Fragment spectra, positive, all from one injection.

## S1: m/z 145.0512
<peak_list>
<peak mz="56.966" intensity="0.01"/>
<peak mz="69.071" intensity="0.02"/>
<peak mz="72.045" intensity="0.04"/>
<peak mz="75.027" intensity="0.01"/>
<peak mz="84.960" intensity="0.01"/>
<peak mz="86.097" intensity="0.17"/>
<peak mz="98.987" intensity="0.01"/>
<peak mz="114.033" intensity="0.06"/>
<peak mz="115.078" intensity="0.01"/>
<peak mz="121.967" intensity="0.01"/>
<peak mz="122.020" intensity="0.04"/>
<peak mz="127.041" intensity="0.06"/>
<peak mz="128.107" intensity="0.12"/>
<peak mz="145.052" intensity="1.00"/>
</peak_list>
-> Precursor loses H2O to 127.041. Retention time: 3.0 min.

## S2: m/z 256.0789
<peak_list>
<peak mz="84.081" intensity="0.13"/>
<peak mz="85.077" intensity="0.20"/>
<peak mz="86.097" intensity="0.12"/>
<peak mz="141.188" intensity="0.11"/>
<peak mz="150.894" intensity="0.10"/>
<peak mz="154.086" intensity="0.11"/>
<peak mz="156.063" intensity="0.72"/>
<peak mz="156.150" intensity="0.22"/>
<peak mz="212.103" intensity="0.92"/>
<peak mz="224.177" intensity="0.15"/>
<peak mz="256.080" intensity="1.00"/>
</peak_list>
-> By mass alone: 154.086 C8H12NO2+, 86.097 C5H12N+, 84.081 C5H10N+. Retention time: 3.0 min.

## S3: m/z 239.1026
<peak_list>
<peak mz="84.081" intensity="0.07" annotation="C5H10N+"/>
<peak mz="84.960" intensity="0.07"/>
<peak mz="86.097" intensity="0.05" annotation="C5H12N+"/>
<peak mz="129.139" intensity="0.07"/>
<peak mz="130.068" intensity="0.07"/>
<peak mz="154.133" intensity="0.06"/>
<peak mz="161.071" intensity="0.23" annotation="C9H9N2O+ (loss of C2H6O3)"/>
<peak mz="175.086" intensity="0.20" annotation="C10H11N2O+ (loss of CH2O2 + H2O)"/>
<peak mz="179.082" intensity="0.21" annotation="C9H11N2O2+ (loss of C2H4O2)"/>
<peak mz="203.081" intensity="0.78" annotation="C11H11N2O2+ (loss of 2 H2O)"/>
<peak mz="207.124" intensity="0.20"/>
<peak mz="211.156" intensity="0.07"/>
<peak mz="221.092" intensity="0.90" annotation="C11H13N2O3+ (loss of H2O)"/>
<peak mz="239.102" intensity="1.00" annotation="C11H15N2O4+ (precursor)"/>
</peak_list>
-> Likely formula C11H14N2O4 ([M+H]+, ion C11H15N2O4+). Confidence 0.80. Retention time: 3.1 min.

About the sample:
Organism or sample type: Caenorhabditis elegans
MS platform: Q Exactive HF
Preparation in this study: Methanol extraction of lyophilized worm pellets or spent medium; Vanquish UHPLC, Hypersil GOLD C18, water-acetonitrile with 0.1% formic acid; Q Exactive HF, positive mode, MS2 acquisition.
Genotype: wild type (N2)
Method: MS2 acquisition: top5
Material: spent medium (exo-metabolome)
Study: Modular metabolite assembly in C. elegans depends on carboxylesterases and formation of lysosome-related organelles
